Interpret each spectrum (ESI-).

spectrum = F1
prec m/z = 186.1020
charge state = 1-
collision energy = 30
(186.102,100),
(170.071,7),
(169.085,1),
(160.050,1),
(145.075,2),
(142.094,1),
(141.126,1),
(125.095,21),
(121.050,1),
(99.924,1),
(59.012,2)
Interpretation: Unknown. Observed at 10.7 min.

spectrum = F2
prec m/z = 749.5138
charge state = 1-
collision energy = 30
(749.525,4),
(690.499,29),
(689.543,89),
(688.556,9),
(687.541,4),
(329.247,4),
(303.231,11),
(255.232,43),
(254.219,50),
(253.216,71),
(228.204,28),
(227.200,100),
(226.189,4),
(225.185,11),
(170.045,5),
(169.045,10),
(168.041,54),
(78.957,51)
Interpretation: Lipid PC 30:1 (C38H74NO8P, [M+HCOO]-); chains and positions are not fixed. What was isolated is the M+1 isotope of that ion. Estimated probability 0.90. Observed at 11.0 min.

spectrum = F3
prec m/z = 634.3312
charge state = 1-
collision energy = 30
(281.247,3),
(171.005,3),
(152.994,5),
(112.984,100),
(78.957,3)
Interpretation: Best ion formula, uncertain: C28H54NNaO11P-. This ion alone may not settle the call. Much of the strong signal is not assigned to this ion. Observed at 11.2 min.

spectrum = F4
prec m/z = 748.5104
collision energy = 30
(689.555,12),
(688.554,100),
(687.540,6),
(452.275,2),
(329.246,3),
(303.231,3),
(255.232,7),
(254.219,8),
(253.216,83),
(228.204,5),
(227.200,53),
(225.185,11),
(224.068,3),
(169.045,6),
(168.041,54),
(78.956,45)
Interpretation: Ion formula C39H75NO10P-; adduct and structure open. Likely class: Glycerophospholipids. Estimated probability 0.97. The spectrum may be mixed. Observed at 11.4 min.

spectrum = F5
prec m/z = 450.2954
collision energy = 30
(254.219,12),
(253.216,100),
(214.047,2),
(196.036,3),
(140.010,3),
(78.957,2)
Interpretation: Likely the lipid LPE O-17:1 (C22H46NO6P, [M-H]-). This scan alone may not settle the call. Estimated probability 0.75. The spectrum may be mixed. Observed at 11.7 min.

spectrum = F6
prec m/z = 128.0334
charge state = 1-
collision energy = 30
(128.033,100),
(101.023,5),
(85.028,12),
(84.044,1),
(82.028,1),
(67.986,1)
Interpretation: Mass differences fit HCN to 101.023, HNCO to 85.028. Observed at 11.7 min.

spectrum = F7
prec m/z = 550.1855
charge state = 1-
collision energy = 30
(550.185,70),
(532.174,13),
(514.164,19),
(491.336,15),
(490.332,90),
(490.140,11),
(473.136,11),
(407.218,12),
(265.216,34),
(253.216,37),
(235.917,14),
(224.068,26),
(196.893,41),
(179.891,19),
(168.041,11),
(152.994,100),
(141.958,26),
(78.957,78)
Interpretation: Mass differences fit H2O to 532.174, 2 H2O to 514.164. Observed at 11.8 min.

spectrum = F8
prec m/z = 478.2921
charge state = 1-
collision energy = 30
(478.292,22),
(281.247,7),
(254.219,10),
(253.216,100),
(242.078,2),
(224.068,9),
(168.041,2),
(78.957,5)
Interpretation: C23H45NO7P-; most likely C23H46NO7P as [M-H]-. No structure assigned. Likely class: Glycerophospholipids. Estimated probability 0.97. Observed at 11.9 min.

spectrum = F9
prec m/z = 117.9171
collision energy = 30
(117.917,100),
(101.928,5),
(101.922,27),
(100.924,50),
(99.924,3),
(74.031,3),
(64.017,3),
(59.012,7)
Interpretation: Reads as inorganic or metal-containing ion. Estimated probability 0.80. The spectrum may be mixed. Observed at 12.3 min.

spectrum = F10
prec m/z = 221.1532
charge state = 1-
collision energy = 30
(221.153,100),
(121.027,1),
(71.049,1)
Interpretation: Ion formula C14H21O2-; adduct and structure open. Possibly formed in the source. Observed at 12.3 min.

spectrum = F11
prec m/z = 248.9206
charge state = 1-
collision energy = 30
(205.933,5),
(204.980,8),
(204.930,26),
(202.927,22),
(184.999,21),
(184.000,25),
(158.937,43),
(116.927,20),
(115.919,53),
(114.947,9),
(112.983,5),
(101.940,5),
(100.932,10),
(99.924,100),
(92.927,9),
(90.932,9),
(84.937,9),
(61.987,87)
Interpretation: Reads as inorganic or metal-containing ion. Estimated probability 0.80. Observed at 13.5 min.

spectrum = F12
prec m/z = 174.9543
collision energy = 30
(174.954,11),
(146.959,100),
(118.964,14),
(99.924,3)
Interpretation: Reads as calcium adduct ion (CaC3H3O6-). Estimated probability 0.89. Observed at 13.5 min.

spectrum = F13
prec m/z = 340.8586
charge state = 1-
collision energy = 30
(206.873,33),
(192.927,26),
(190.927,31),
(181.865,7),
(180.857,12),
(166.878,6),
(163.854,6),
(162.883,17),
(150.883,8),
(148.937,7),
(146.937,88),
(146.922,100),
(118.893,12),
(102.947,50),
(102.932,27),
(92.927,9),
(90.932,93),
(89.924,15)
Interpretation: Reads as inorganic or metal-containing ion. Estimated probability 0.80. Observed at 13.5 min.

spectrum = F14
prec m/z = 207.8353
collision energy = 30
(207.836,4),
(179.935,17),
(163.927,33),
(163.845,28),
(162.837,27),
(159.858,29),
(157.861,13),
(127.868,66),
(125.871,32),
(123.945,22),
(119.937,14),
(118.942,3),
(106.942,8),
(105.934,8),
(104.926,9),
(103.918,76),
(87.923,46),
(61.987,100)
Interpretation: Reads as inorganic or metal-containing ion. Estimated probability 0.80. The spectrum may be mixed. Observed at 13.7 min.

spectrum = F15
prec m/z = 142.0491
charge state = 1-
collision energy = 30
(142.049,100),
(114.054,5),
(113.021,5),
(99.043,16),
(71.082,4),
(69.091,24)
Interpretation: Mass differences fit CO to 114.054, HNCO to 99.043. Observed at 14.7 min.

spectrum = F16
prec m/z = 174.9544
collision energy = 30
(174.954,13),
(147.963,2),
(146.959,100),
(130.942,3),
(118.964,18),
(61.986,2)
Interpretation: Reads as calcium adduct ion (CaC3H3O6-). Estimated probability 0.89. Observed at 14.9 min.

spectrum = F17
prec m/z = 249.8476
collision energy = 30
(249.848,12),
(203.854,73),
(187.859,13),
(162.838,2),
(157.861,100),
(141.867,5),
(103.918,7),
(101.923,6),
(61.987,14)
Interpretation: Reads as inorganic or metal-containing ion. Estimated probability 0.80. Observed at 15.0 min.

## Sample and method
Sample origin: Homo sapiens
Study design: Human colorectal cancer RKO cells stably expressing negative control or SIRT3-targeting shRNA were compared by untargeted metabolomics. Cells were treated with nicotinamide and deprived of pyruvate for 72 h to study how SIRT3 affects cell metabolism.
Sample: genotype: wild type (negative control shRNA); material: colorectal cancer cells; method: negative mode, HSS T3 reversed phase; treatment: nicotinamide 10 mM for 6 h, then pyruvate deprivation; strain: RKO; time: 72 h pyruvate deprivation
Project: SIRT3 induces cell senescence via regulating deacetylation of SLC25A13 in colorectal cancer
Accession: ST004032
